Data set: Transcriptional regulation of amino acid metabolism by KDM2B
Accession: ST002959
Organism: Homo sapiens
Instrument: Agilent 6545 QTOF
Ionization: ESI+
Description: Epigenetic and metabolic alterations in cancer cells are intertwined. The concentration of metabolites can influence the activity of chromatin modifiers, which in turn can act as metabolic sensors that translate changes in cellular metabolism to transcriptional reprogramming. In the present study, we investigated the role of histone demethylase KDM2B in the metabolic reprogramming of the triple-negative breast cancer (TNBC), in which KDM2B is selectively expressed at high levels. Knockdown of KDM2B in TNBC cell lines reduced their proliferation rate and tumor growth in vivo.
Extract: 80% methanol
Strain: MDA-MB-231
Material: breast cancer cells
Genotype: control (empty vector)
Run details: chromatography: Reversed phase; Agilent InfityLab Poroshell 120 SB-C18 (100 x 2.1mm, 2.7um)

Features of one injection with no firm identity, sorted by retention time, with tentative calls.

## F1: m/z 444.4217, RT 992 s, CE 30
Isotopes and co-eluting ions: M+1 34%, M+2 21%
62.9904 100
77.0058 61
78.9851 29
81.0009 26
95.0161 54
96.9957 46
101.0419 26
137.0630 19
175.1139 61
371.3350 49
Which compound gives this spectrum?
Not annotated.

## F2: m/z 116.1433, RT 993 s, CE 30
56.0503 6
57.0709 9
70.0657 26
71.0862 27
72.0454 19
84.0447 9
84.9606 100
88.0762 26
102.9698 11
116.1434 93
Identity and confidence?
Precursor loses C2H7N to 71.0862. Fragments with one fitting formula: 71.0862 C5H11+.

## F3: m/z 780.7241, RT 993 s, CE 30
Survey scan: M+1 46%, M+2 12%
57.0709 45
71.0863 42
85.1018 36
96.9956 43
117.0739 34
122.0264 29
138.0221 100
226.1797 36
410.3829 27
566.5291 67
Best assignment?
Fragments with one fitting formula: 85.1018 C6H13+, 71.0863 C5H11+.

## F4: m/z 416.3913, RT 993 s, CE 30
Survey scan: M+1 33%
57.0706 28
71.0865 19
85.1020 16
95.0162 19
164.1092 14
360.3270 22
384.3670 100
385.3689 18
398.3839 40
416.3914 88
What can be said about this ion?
Precursor loses H2O to 398.3839, CH4O to 384.3670. Fragments with one fitting formula: 85.1020 C6H13+, 57.0706 C4H9+. Tentative formulas, best first: C25H54NOS+, score 0.17.

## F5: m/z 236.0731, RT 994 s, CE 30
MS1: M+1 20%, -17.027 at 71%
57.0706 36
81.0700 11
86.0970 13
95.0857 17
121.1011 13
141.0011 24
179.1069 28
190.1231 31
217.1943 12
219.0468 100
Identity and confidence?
Ion formula probably C12H14NO2S+.

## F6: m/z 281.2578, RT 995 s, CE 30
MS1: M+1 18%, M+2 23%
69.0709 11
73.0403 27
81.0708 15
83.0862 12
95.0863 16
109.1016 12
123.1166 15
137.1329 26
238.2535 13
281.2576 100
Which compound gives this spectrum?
Precursor loses HNCO to 238.2535. Tentative formulas, best first: C17H33N2O+, score 0.53. Under C17H33N2O+: fragments: 238.2535 C16H32N+, 137.1329 C10H17+, 123.1166 C9H15+, 109.1016 C8H13+, 95.0863 C7H11+, 83.0862 C6H11+, 81.0708 C6H9+, 73.0403 C2H5N2O+, 69.0709 C5H9+.

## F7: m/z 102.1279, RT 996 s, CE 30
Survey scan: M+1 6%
57.0709 1 C4H9+ loss of C2H7N
58.0660 6 C3H8N+ loss of C3H8
72.0818 2 C4H10N+ loss of C2H6
74.0971 14 C4H12N+ loss of C2H4
87.0690 1
102.1286 100 precursor
Best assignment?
[M+H]+ of C6H15N, probably Triethylamine, CCN(CC)CC. Class: Organonitrogen compounds.
Candidates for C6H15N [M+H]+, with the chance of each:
- Triethylamine, CCN(CC)CC: 78%
- other: 22%

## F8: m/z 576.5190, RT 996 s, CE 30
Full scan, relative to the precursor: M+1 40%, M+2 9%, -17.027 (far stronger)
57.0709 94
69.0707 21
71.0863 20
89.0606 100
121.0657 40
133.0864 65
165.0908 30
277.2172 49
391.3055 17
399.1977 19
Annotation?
Fragments with one fitting formula: 133.0864 C6H13O3+, 121.0657 C8H9O+, 89.0606 C4H9O2+, 71.0863 C5H11+, 69.0707 C5H9+. Possible markers: 133.0864 (polyethylene glycol unit), 89.0606 (polyethylene glycol unit).

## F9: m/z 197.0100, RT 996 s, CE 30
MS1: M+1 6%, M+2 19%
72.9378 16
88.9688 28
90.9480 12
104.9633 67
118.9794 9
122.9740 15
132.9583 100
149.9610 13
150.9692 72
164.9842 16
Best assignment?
Likely inorganic or metal-containing ion.

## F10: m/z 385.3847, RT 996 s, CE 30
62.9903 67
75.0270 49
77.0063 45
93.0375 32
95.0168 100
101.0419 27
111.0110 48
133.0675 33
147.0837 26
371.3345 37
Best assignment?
Unknown.

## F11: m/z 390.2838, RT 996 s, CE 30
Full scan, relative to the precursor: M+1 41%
57.0709 53 C4H9+
69.0707 56 C5H9+
71.0863 50 C5H11+
83.0862 65 C6H11+
95.0862 47 C7H11+
97.1016 82 C7H13+
149.0230 93 C8H5O3+
171.0134 100
245.2256 67
263.2389 86 C18H31O+ loss of C2H9NO5
Annotation?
Ion formula probably C20H40NO6+. The call may need more than this one scan.

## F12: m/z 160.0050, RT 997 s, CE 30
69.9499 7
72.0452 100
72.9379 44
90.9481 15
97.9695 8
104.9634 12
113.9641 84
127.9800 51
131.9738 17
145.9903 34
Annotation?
Likely inorganic or metal-containing ion.

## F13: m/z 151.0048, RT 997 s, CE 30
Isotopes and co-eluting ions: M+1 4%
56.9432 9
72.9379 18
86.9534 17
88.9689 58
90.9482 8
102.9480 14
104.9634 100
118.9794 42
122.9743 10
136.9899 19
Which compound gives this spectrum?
Likely inorganic or metal-containing ion.

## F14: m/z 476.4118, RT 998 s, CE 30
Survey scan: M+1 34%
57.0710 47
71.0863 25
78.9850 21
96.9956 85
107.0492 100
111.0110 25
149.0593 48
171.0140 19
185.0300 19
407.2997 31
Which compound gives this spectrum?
Fragments with one fitting formula: 107.0492 C7H7O+, 71.0863 C5H11+.

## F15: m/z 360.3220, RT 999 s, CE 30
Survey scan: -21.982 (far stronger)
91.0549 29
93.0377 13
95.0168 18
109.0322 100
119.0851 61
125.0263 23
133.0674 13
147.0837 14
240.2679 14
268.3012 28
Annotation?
Ion formula probably C22H43NNaO+. This ion alone may not settle the call.
